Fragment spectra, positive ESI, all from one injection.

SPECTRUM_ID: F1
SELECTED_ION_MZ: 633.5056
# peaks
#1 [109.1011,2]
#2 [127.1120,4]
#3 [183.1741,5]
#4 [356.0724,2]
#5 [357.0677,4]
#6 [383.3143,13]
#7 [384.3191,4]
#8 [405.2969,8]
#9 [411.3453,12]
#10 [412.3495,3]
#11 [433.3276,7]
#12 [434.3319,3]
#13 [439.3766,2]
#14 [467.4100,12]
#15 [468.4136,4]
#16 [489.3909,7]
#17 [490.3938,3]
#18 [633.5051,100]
C37H70NaO6+; most likely C37H70O6 as [M+Na]+. No structure assigned. A better scan would help confirm this. RT 537 s.
Annotated peaks: 109.1011 = C8H13+ | 127.1120 = C8H15O+ | 183.1741 = C12H23O+ | 405.2969 = C23H42NaO4+ | 433.3276 = C25H46NaO4+ | 467.4100 = C29H55O4+ | 489.3909 = C29H54NaO4+

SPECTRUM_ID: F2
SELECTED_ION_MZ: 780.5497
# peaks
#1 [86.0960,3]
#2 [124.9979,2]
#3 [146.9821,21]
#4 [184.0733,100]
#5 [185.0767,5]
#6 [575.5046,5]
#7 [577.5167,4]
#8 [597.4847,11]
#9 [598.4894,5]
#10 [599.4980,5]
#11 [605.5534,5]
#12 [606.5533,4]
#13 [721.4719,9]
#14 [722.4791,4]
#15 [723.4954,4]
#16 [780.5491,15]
Tentative composition C42H80NNaO8P+. Class: Glycerophospholipids. RT 563 s.
Annotated peaks: 146.9821 = C2H5NaO4P+ | 575.5046 = C37H67O4+ | 605.5534 = C39H73O4+ | 780.5491 = C42H80NNaO8P+ precursor

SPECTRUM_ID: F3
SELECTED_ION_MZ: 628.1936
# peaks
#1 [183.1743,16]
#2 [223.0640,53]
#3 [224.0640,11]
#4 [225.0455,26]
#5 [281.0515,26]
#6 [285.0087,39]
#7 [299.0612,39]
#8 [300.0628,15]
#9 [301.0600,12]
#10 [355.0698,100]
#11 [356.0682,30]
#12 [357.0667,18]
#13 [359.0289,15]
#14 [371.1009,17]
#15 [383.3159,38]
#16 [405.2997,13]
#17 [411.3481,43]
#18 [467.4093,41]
No confident match or formula. RT 538 s.

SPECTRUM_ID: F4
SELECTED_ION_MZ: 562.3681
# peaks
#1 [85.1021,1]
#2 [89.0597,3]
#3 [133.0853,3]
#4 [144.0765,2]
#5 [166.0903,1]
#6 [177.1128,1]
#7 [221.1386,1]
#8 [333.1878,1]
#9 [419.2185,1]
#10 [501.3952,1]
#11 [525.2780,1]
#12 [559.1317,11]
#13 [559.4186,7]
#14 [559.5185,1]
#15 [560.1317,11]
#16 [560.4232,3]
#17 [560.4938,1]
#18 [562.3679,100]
Small ions: 144.0765 C5H10N3O2+, 89.0597 C4H9O2+. Often a marker: 89.0597 (polyethylene glycol unit); isomers are possible. RT 504 s.

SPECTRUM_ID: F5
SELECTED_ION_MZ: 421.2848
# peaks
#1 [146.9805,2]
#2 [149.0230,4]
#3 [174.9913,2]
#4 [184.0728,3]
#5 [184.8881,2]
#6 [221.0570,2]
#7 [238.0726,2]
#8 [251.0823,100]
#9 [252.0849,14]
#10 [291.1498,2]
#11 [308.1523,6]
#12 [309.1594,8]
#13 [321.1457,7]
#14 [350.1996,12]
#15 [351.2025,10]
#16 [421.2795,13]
C27H37N2O2+; most likely C27H36N2O2 as [M+H]+. No structure assigned. RT 574 s.
Annotated peaks: 251.0823 = C15H11N2O2+ | 309.1594 = C19H21N2O2+ | 350.1996 = C22H26N2O2+•
Chance of each structure for C27H36N2O2 [M+H]+: 1-(2-ethylhexylamino)-4-(pentylamino)anthracene-9,10-dione, CCCCCNc1ccc(NCC(CC)CCCC)c2c1C(=O)c1ccccc1C2=O 0.13 | CCCCCCCCNc1ccc(NCCCCC)c2c1C(=O)c1ccccc1C2=O (in silico) 0.10 | not listed 0.77

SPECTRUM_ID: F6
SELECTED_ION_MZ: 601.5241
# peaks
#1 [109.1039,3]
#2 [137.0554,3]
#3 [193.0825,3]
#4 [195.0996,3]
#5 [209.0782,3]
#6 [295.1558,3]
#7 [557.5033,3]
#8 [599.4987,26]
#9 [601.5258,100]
Likely inorganic or metal-containing ion. A better scan would help confirm this. RT 599 s.

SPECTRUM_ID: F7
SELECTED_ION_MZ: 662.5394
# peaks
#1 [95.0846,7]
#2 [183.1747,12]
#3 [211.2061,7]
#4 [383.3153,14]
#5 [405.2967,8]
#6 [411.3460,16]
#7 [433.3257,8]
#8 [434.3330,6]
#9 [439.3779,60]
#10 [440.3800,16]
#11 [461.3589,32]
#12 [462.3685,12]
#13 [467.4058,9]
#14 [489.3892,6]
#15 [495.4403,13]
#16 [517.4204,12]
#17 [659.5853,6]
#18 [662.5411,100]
Small ions: 95.0846 C7H11+. RT 675 s.

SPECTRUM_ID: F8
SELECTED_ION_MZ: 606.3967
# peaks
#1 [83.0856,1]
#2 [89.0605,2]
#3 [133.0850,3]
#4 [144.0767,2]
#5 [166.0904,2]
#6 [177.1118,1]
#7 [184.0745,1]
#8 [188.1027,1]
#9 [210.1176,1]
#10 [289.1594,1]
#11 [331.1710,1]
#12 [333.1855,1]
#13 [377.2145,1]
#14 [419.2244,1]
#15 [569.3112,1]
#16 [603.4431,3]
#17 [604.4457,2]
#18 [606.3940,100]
Small ions: 89.0605 C4H9O2+, 83.0856 C6H11+. Often a marker: 89.0605 (polyethylene glycol unit); isomers are possible. RT 501 s.

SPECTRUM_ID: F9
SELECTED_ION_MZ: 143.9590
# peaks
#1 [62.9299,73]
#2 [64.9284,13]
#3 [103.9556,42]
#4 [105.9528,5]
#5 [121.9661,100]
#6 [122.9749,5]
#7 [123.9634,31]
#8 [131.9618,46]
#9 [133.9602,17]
Likely inorganic or metal-containing ion. RT 667 s.

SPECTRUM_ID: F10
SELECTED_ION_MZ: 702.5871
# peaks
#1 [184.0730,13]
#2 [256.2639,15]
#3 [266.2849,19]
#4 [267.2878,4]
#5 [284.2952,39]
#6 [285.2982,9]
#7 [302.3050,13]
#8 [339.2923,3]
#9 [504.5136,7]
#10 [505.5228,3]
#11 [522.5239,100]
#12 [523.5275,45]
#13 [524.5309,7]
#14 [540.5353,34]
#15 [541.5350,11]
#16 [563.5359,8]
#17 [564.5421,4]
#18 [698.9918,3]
A weak lead: HexCer 34:0;O2, C40H79NO8, [M+H]+. RT 600 s.
Annotated peaks: 184.0730 = C9H12O4+• | 256.2639 = C16H34NO+ | 266.2849 = C18H36N+ | 284.2952 = C18H38NO+ | 302.3050 = C18H40NO2+ | 504.5136 = C34H66NO+ | 522.5239 = C34H68NO2+ | 540.5353 = C34H70NO3+ | 541.5350 = C38H69O+

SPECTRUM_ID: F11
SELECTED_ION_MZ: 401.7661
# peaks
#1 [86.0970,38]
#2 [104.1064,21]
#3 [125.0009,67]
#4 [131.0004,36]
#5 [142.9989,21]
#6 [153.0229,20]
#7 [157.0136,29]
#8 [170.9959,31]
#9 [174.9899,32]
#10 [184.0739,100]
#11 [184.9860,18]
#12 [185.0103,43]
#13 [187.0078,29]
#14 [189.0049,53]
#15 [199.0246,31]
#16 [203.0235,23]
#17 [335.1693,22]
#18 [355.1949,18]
Small ions: 104.1064 C5H14NO+, 86.0970 C5H12N+. Often a marker: 104.1064 (choline); isomers are possible. RT 733 s.

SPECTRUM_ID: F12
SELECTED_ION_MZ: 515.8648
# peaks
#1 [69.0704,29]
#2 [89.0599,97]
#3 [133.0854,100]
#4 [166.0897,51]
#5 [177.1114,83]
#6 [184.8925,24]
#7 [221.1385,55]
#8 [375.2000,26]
Small ions: 89.0599 C4H9O2+, 69.0704 C5H9+. Often a marker: 89.0599 (polyethylene glycol unit); isomers are possible. RT 506 s.

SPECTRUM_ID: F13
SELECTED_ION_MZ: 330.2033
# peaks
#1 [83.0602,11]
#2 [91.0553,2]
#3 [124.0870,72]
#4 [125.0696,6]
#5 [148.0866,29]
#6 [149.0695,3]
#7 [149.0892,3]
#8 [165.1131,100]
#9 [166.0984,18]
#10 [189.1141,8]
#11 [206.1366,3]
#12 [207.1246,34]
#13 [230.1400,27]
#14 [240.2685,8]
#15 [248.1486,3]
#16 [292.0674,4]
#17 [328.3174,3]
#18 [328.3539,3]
Small ions: 83.0602 C4H7N2+. RT 730 s.

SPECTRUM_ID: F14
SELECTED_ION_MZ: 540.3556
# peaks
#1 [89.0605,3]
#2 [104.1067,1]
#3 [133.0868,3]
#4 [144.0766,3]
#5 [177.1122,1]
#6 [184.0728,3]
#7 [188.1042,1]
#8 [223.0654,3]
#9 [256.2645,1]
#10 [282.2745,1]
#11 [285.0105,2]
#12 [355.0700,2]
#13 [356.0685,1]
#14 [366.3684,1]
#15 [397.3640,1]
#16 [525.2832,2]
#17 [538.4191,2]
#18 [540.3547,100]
Likely siloxane background ion. A better scan would help confirm this. RT 505 s.

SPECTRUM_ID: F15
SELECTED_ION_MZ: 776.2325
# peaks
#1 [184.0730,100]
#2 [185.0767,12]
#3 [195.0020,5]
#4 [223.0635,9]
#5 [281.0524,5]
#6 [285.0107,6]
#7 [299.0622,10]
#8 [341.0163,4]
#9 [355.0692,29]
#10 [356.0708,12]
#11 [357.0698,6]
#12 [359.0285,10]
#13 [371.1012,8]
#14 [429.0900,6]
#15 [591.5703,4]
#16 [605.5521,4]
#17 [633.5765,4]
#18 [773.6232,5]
Likely siloxane background ion. RT 593 s.

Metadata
Source: Homo sapiens
Mass spectrometer: maXis
Extract: methanol
Time: time point 3
Material: saliva
Dataset: SEED - Saliva Metabolomics
Tags: SEED, Saliva
Repository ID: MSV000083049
